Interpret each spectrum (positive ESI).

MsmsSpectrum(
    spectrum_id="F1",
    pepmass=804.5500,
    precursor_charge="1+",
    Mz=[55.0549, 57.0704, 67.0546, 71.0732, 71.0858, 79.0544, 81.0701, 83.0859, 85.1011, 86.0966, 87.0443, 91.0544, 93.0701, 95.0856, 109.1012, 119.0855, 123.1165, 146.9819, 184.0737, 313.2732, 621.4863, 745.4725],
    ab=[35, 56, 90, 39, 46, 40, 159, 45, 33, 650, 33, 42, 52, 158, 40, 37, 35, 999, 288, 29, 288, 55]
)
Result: Ion C44H80NNaO8P+, likely [M+Na]+ of C44H80NO8P; structure open. Estimated probability 0.74. Eluted at 6.8 min.
Assigned peaks: m/z 146.9819 C2H5NaO4P+; m/z 109.1012 C8H13+; m/z 95.0856 C7H11+; m/z 93.0701 C7H9+; m/z 91.0544 C7H7+; m/z 86.0966 C5H12N+; m/z 83.0859 C6H11+; m/z 81.0701 C6H9+; m/z 79.0544 C6H7+; m/z 71.0858 C5H11+; m/z 67.0546 C5H7+; m/z 57.0704 C4H9+

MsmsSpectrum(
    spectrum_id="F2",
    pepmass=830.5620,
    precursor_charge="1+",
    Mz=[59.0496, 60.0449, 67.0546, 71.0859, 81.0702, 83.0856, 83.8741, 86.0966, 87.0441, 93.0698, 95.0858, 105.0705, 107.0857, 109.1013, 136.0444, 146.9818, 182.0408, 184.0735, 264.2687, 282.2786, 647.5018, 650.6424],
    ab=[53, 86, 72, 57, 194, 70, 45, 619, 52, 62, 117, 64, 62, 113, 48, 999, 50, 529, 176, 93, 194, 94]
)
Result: Probably PC 38:5, C46H82NO8P, as [M+Na]+. Estimated probability 0.76. Eluted at 7.3 min.
Assigned peaks: m/z 282.2786 C18H36NO+; m/z 264.2687 C18H34N+; m/z 146.9818 C2H5NaO4P+; m/z 109.1013 C8H13+; m/z 107.0857 C8H11+; m/z 105.0705 C8H9+; m/z 95.0858 C7H11+; m/z 93.0698 C7H9+; m/z 87.0441 C4H7O2+; m/z 86.0966 C5H12N+; m/z 83.0856 C6H11+; m/z 81.0702 C6H9+; m/z 71.0859 C5H11+; m/z 67.0546 C5H7+; m/z 60.0449 C2H6NO+; m/z 59.0496 C3H7O+

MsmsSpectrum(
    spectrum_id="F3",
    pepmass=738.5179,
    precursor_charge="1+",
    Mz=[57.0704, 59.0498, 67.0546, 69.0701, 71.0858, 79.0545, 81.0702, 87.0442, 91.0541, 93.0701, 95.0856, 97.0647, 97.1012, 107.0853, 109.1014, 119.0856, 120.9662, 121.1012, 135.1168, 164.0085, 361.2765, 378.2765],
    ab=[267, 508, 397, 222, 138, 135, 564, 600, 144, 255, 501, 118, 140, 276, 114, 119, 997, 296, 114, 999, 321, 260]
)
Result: By mass alone: 135.1168 C10H15+, 119.0856 C9H11+, 109.1014 C8H13+, 107.0853 C8H11+, 97.1012 C7H13+, 95.0856 C7H11+, 93.0701 C7H9+, 91.0541 C7H7+, 87.0442 C4H7O2+, 81.0702 C6H9+, 79.0545 C6H7+, 71.0858 C5H11+, 69.0701 C5H9+, 67.0546 C5H7+, 59.0498 C3H7O+, 57.0704 C4H9+. Eluted at 7.2 min.

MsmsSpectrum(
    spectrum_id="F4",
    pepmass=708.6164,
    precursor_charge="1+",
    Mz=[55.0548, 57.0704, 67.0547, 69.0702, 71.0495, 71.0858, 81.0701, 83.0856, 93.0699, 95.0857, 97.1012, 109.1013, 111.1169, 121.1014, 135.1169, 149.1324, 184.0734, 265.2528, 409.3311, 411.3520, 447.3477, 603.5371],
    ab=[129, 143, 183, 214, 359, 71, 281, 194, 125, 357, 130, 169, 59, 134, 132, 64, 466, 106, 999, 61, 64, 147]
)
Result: By mass alone: 149.1324 C11H17+, 135.1169 C10H15+, 111.1169 C8H15+, 109.1013 C8H13+, 97.1012 C7H13+, 95.0857 C7H11+, 93.0699 C7H9+, 83.0856 C6H11+, 81.0701 C6H9+, 71.0858 C5H11+, 71.0495 C4H7O+, 69.0702 C5H9+, 67.0547 C5H7+, 57.0704 C4H9+, 55.0548 C4H7+. Eluted at 6.4 min.

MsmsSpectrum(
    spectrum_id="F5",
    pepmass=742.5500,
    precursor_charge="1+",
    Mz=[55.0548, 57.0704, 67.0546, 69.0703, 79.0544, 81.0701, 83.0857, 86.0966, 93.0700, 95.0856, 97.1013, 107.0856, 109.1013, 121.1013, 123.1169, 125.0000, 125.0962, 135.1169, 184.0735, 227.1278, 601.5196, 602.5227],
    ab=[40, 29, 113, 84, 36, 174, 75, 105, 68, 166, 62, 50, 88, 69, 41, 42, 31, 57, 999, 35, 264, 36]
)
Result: By mass alone: 135.1169 C10H15+, 109.1013 C8H13+, 97.1013 C7H13+, 95.0856 C7H11+, 93.0700 C7H9+, 86.0966 C5H12N+, 83.0857 C6H11+, 81.0701 C6H9+, 69.0703 C5H9+, 67.0546 C5H7+. Eluted at 5.5 min.

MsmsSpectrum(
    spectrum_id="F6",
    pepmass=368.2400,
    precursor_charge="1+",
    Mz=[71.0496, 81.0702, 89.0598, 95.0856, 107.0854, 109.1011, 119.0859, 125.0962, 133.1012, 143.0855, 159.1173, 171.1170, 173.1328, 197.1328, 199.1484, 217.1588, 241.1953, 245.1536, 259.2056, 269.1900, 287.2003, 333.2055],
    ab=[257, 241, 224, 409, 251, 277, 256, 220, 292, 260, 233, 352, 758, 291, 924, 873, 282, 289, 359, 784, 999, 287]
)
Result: Tentative composition C18H35NNaO5+. This ion alone may not settle the call. Estimated probability 0.78. Eluted at 4.5 min.
Assigned peaks: m/z 245.1536 C16H21O2+; m/z 217.1588 C15H21O+; m/z 199.1484 C15H19+; m/z 197.1328 C15H17+; m/z 173.1328 C13H17+; m/z 171.1170 C13H15+; m/z 159.1173 C12H15+; m/z 143.0855 C11H11+; m/z 119.0859 C9H11+; m/z 109.1011 C8H13+; m/z 107.0854 C8H11+; m/z 95.0856 C7H11+; m/z 81.0702 C6H9+; m/z 71.0496 C4H7O+

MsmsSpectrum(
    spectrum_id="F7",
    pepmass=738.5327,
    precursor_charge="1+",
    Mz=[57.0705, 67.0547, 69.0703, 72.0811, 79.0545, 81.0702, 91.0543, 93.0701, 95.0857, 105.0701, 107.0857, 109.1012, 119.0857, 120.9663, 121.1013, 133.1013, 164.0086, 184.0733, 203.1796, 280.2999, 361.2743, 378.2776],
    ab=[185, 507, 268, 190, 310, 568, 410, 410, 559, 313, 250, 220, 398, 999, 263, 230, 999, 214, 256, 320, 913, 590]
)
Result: By mass alone: 119.0857 C9H11+, 109.1012 C8H13+, 107.0857 C8H11+, 105.0701 C8H9+, 95.0857 C7H11+, 93.0701 C7H9+, 91.0543 C7H7+, 81.0702 C6H9+, 79.0545 C6H7+, 72.0811 C4H10N+, 69.0703 C5H9+, 67.0547 C5H7+, 57.0705 C4H9+. Eluted at 7.7 min.

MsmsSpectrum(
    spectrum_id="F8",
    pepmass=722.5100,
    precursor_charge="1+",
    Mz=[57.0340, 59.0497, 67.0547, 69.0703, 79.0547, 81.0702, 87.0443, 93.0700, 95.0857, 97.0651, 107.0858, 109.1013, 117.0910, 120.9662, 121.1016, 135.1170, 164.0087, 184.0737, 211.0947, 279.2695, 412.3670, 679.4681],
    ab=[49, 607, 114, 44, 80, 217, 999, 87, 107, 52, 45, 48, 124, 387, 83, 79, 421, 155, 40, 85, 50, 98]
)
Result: Formula candidates: C39H74NNaO7P+ 0.17. By mass alone: 135.1170 C10H15+, 97.0651 C6H9O+, 95.0857 C7H11+, 93.0700 C7H9+, 87.0443 C4H7O2+, 81.0702 C6H9+, 79.0547 C6H7+, 67.0547 C5H7+, 59.0497 C3H7O+. Eluted at 7.4 min.

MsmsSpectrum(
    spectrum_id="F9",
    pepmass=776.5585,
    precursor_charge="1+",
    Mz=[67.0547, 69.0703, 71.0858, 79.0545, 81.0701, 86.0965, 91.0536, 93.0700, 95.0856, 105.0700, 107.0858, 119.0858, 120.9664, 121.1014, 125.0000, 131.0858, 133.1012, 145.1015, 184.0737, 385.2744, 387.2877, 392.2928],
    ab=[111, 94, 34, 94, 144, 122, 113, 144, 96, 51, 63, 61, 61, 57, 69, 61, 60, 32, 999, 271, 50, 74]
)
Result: Tentative composition C45H79NO7P+. Estimated probability 0.85. Eluted at 7.5 min.
Assigned peaks: m/z 387.2877 C25H39O3+; m/z 385.2744 C25H37O3+; m/z 184.0737 C5H15NO4P+; m/z 131.0858 C10H11+; m/z 125.0000 C2H6O4P+; m/z 119.0858 C9H11+; m/z 107.0858 C8H11+; m/z 105.0700 C8H9+; m/z 95.0856 C7H11+; m/z 93.0700 C7H9+; m/z 91.0536 C7H7+; m/z 86.0965 C5H12N+; m/z 81.0701 C6H9+; m/z 79.0545 C6H7+; m/z 69.0703 C5H9+; m/z 67.0547 C5H7+

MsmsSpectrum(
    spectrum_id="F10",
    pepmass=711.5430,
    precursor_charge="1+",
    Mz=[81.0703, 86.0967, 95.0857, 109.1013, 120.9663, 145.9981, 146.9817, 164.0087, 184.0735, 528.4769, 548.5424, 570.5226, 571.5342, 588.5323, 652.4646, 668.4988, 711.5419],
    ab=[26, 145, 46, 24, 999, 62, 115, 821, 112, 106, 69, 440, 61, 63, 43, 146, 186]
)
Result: Tentative composition C38H77N2NaO6P+. Estimated probability 0.58. Eluted at 7.7 min.
Assigned peaks: m/z 711.5419 C38H77N2NaO6P+ (precursor); m/z 668.4988 C36H72NNaO6P+ loss of C2H5N; m/z 652.4646 C35H68NNaO6P+ loss of C3H9N; m/z 588.5323 C36H71NNaO3+; m/z 570.5226 C36H69NNaO2+; m/z 548.5424 C36H70NO2+; m/z 164.0087 C2H8NNaO4P+; m/z 146.9817 C2H5NaO4P+; m/z 145.9981 C2H6NNaO3P+; m/z 95.0857 C7H11+; m/z 86.0967 C5H12N+

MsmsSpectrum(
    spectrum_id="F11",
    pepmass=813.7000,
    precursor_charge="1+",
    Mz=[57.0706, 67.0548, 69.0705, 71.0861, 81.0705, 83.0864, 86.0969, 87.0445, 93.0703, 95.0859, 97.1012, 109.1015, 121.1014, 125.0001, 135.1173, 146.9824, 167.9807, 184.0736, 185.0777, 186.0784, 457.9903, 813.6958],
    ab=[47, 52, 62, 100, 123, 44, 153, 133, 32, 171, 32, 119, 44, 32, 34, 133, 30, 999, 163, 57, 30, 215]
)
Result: By mass alone: 109.1015 C8H13+, 95.0859 C7H11+, 87.0445 C4H7O2+, 86.0969 C5H12N+, 81.0705 C6H9+, 71.0861 C5H11+, 69.0705 C5H9+, 67.0548 C5H7+. Eluted at 7.5 min.

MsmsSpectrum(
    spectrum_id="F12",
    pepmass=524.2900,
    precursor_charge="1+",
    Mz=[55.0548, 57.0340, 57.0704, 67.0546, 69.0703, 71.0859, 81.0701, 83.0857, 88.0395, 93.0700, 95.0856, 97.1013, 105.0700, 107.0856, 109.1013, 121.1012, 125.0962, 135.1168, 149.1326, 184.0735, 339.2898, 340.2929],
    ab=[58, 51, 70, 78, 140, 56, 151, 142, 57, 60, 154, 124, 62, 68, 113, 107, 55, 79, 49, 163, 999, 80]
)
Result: By mass alone: 135.1168 C10H15+, 109.1013 C8H13+, 107.0856 C8H11+, 105.0700 C8H9+, 97.1013 C7H13+, 95.0856 C7H11+, 93.0700 C7H9+, 88.0395 C3H6NO2+, 83.0857 C6H11+, 81.0701 C6H9+, 71.0859 C5H11+, 69.0703 C5H9+, 67.0546 C5H7+, 57.0704 C4H9+, 57.0340 C3H5O+, 55.0548 C4H7+. Eluted at 5.2 min.

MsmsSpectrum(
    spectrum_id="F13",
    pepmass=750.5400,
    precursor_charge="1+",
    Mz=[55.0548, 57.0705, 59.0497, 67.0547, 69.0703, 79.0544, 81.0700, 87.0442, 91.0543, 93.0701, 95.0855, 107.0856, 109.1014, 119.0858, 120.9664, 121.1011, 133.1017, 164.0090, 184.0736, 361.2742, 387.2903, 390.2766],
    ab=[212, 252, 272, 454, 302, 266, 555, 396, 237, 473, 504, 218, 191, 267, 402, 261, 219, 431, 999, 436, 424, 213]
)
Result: Tentative composition C43H77NO7P+. Estimated probability 0.59. Eluted at 7.3 min.
Assigned peaks: m/z 390.2766 C20H41NO4P+; m/z 387.2903 C25H39O3+; m/z 361.2742 C23H37O3+; m/z 184.0736 C5H15NO4P+; m/z 119.0858 C9H11+; m/z 109.1014 C8H13+; m/z 107.0856 C8H11+; m/z 95.0855 C7H11+; m/z 93.0701 C7H9+; m/z 91.0543 C7H7+; m/z 87.0442 C4H7O2+; m/z 81.0700 C6H9+; m/z 79.0544 C6H7+; m/z 69.0703 C5H9+; m/z 67.0547 C5H7+; m/z 59.0497 C3H7O+; m/z 57.0705 C4H9+; m/z 55.0548 C4H7+

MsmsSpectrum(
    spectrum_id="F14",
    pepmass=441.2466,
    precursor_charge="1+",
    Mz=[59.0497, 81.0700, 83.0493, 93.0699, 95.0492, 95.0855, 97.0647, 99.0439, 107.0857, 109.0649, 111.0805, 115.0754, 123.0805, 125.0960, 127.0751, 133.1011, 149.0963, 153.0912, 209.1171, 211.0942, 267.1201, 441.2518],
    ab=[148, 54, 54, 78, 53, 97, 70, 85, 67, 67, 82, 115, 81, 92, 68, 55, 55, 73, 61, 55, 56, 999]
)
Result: Tentative composition C23H37O8+. May be an in-source fragment. Estimated probability 0.50. Eluted at 3.7 min.
Assigned peaks: m/z 441.2518 C23H37O8+ (precursor); m/z 209.1171 C12H17O3+; m/z 153.0912 C9H13O2+; m/z 149.0963 C10H13O+; m/z 127.0751 C7H11O2+; m/z 115.0754 C6H11O2+; m/z 111.0805 C7H11O+; m/z 109.0649 C7H9O+; m/z 107.0857 C8H11+; m/z 99.0439 C5H7O2+; m/z 97.0647 C6H9O+; m/z 95.0855 C7H11+; m/z 95.0492 C6H7O+; m/z 93.0699 C7H9+; m/z 83.0493 C5H7O+; m/z 81.0700 C6H9+; m/z 59.0497 C3H7O+

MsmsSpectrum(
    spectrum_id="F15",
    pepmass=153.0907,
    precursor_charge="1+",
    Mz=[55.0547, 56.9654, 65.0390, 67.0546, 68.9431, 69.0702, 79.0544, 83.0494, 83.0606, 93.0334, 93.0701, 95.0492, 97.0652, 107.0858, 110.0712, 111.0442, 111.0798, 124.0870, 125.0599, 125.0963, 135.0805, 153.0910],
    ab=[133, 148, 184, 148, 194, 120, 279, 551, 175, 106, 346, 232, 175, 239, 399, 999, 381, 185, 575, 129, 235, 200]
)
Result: Tentative composition C9H13O2+. Estimated probability 0.78. Eluted at 9.0 min.
Assigned peaks: m/z 153.0910 C9H13O2+ (precursor); m/z 135.0805 C9H11O+ loss of H2O; m/z 125.0599 C7H9O2+ loss of C2H4; m/z 111.0798 C7H11O+ loss of C2H2O; m/z 111.0442 C6H7O2+ loss of C3H6; m/z 107.0858 C8H11+ loss of CH2O2; m/z 97.0652 C6H9O+ loss of C3H4O; m/z 95.0492 C6H7O+ loss of C3H6O; m/z 93.0701 C7H9+ loss of C2H4O2; m/z 93.0334 C6H5O+ loss of C3H8O; m/z 83.0494 C5H7O+ loss of C4H6O; m/z 79.0544 C6H7+ loss of C3H6O2; m/z 69.0702 C5H9+ loss of C4H4O2; m/z 67.0546 C5H7+ loss of C4H6O2; m/z 65.0390 C5H5+ loss of C4H8O2; m/z 55.0547 C4H7+ loss of C5H6O2

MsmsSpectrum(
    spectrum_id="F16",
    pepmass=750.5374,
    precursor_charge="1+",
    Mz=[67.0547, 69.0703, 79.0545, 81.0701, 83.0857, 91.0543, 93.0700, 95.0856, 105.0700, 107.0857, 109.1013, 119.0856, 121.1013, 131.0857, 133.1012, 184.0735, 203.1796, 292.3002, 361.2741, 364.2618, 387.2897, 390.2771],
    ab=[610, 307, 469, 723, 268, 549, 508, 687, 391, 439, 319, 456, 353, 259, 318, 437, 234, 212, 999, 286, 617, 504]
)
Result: Formula candidates: C39H76NO12+ 0.31. By mass alone: 131.0857 C10H11+, 119.0856 C9H11+, 109.1013 C8H13+, 107.0857 C8H11+, 105.0700 C8H9+, 95.0856 C7H11+, 93.0700 C7H9+, 91.0543 C7H7+, 83.0857 C6H11+, 81.0701 C6H9+, 79.0545 C6H7+, 69.0703 C5H9+, 67.0547 C5H7+. Eluted at 5.2 min.

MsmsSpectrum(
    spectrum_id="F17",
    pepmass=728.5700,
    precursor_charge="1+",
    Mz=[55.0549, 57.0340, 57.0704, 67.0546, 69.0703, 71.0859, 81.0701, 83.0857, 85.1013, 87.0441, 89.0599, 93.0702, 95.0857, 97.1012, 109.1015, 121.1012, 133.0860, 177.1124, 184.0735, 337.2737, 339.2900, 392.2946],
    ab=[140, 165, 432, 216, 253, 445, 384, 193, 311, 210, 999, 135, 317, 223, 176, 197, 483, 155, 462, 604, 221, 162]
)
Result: Formula candidates: C41H78NO9+ 0.35. By mass alone: 109.1015 C8H13+, 97.1012 C7H13+, 95.0857 C7H11+, 93.0702 C7H9+, 89.0599 C4H9O2+, 87.0441 C4H7O2+, 85.1013 C6H13+, 83.0857 C6H11+, 81.0701 C6H9+, 71.0859 C5H11+, 69.0703 C5H9+, 67.0546 C5H7+, 57.0704 C4H9+, 57.0340 C3H5O+, 55.0549 C4H7+. Eluted at 6.2 min.

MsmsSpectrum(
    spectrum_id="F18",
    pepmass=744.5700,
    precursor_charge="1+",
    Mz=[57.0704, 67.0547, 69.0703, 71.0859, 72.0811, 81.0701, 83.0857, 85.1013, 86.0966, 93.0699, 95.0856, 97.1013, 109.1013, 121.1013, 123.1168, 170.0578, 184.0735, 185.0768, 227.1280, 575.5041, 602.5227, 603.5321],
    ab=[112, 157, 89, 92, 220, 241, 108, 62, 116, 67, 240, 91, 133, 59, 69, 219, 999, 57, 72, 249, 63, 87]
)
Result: Formula candidates: C45H79NO5P+ 0.13. By mass alone: 123.1168 C9H15+, 109.1013 C8H13+, 97.1013 C7H13+, 95.0856 C7H11+, 93.0699 C7H9+, 86.0966 C5H12N+, 85.1013 C6H13+, 83.0857 C6H11+, 81.0701 C6H9+, 72.0811 C4H10N+, 71.0859 C5H11+, 69.0703 C5H9+, 67.0547 C5H7+, 57.0704 C4H9+. Eluted at 5.4 min.

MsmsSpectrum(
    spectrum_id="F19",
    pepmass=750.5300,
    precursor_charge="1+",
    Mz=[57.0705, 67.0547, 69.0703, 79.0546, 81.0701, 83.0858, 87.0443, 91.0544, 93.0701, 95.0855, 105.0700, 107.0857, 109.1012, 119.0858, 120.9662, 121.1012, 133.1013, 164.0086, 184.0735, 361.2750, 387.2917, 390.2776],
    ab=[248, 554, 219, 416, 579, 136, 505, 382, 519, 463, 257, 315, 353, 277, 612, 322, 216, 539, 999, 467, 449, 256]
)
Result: By mass alone: 119.0858 C9H11+, 109.1012 C8H13+, 107.0857 C8H11+, 105.0700 C8H9+, 95.0855 C7H11+, 93.0701 C7H9+, 91.0544 C7H7+, 87.0443 C4H7O2+, 83.0858 C6H11+, 81.0701 C6H9+, 79.0546 C6H7+, 69.0703 C5H9+, 67.0547 C5H7+, 57.0705 C4H9+. Eluted at 7.5 min.

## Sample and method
Organism or sample type: Homo sapiens
Instrument: Q Exactive
Material: vagina
Extract: ethanol-water (9:1)
Method: C18 positive ESI, Q Exactive
Clinical group: healthy
Dataset: Amerindians UrbanizationGradient
